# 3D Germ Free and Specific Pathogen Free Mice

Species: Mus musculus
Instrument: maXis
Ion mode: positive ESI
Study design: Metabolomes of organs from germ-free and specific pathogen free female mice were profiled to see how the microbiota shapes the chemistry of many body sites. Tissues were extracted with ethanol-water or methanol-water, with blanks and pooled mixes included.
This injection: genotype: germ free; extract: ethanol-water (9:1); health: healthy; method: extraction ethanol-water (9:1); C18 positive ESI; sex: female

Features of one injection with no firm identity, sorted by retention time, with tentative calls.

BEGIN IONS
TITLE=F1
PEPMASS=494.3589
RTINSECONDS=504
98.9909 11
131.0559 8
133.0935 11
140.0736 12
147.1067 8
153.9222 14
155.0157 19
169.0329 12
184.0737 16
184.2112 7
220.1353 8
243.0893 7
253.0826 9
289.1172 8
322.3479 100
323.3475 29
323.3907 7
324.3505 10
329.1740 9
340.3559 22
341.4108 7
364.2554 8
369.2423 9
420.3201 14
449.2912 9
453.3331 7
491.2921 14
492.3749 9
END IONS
Main product ions: 340.3559 C22H46NO+, 322.3479 C22H44N+, 253.0826 C9H18O6P+, 184.0737 C5H15NO4P+. Tentative composition C25H53NO6P+.

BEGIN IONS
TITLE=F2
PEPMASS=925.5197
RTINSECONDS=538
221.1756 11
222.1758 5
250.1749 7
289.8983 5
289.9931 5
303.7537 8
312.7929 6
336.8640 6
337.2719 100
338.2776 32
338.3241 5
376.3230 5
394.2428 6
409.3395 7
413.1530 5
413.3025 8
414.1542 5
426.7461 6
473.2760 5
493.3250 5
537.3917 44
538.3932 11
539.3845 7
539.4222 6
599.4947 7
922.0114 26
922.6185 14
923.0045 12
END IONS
Fragment formulas: 537.3917 C28H58O7P+, 337.2719 C21H37O3+, 221.1756 C11H25O4+. [M+H]+ of C45H82O15P2; probably CCCCCC=CCC=CCCCCCCCC(=O)OCC(O)COP(=O)(O)OCC(O)COP(=O)(O)OCC(O)COC(=O)CCCCCCCC=CCC=CCCCCC or a near isomer. Likely class: Glycerophospholipids.
Ranked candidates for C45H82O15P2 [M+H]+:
0.43 CCCCCC=CCC=CCCCCCCCC(=O)OCC(O)COP(=O)(O)OCC(O)COP(=O)(O)OCC(O)COC(=O)CCCCCCCC=CCC=CCCCCC
0.05 DLCL 36:4, CCCCCC=CC=CCCCCCCCCC(=O)OCC(O)COP(=O)(O)OCC(O)COP(=O)(O)OCC(O)COC(=O)CCCCCCCCC=CC=CCCCCC
0.04 CCC=CCC=CCC=CCCCCCCCC(=O)OCC(O)COP(=O)(O)OCC(O)COP(=O)(O)OCC(O)COC(=O)CCCCCCCC=CCCCCCCCC
0.03 CCC=CCC=CCC=CCCCCCCCC(=O)OCC(O)COP(=O)(O)OCC(O)COP(=O)(O)OCC(O)COC(=O)CCCCCCCCCC=CCCCCCC
0.45 none of these

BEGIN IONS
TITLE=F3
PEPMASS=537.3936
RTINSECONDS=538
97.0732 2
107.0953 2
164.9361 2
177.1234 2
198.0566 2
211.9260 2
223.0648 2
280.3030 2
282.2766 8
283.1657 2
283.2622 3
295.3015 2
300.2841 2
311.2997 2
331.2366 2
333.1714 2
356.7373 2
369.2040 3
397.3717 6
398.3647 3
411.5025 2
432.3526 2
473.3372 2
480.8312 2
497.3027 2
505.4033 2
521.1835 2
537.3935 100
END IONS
Tentative composition C35H53O4+. This scan alone may not settle the call.

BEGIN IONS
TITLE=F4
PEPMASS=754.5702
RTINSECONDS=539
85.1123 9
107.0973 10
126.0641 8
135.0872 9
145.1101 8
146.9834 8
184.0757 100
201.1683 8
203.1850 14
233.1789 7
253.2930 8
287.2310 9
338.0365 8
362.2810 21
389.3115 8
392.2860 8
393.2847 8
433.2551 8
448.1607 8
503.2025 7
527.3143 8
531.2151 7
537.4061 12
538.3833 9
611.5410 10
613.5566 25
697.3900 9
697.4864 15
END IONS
Tentative composition C43H81NO7P+. This scan alone may not settle the call.

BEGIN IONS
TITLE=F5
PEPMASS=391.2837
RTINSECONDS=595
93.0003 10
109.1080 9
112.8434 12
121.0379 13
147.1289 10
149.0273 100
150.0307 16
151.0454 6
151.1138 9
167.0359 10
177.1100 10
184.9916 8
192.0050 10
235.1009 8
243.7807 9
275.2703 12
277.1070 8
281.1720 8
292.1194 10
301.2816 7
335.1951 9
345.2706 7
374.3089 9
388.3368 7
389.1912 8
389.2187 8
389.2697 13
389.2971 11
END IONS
The ion is C24H39O4+. Some main peaks are unassigned, so the spectrum may be mixed.

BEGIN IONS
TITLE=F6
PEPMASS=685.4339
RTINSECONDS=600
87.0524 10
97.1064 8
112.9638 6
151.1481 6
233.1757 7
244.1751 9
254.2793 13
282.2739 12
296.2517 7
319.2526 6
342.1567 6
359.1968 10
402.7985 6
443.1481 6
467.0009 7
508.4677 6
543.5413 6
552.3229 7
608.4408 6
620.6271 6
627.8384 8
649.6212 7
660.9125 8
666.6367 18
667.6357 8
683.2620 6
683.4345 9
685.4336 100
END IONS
The ion is C42H63NaO4P+. This ion alone may not settle the call.

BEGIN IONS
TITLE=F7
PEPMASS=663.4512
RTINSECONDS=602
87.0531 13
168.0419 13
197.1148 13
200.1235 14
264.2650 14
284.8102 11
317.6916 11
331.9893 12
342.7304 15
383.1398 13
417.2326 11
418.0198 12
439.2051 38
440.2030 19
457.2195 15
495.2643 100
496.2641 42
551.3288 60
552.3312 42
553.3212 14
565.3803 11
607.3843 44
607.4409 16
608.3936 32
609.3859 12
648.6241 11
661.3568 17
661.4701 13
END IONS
Fragments: 551.3288 C34H48O4P+, 495.2643 C30H40O4P+. [M+H]+ of C42H63O4P; probably Tris(2,4-di-tert-butylphenyl)phosphate, CC(C)(C)c1ccc(OP(=O)(Oc2ccc(C(C)(C)C)cc2C(C)(C)C)Oc2ccc(C(C)(C)C)cc2C(C)(C)C)c(C(C)(C)C)c1 or a near isomer.

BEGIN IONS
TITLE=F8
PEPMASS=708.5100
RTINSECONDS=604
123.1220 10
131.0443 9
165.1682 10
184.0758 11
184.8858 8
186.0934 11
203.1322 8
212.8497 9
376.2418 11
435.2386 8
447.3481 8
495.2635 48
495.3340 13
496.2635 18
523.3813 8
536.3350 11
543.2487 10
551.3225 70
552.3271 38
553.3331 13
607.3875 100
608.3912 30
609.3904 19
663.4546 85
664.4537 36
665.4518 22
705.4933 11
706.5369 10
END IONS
Neutral losses: C2H7N to 663.4546. Tentative composition C49H67NNaO+. This scan alone may not settle the call.
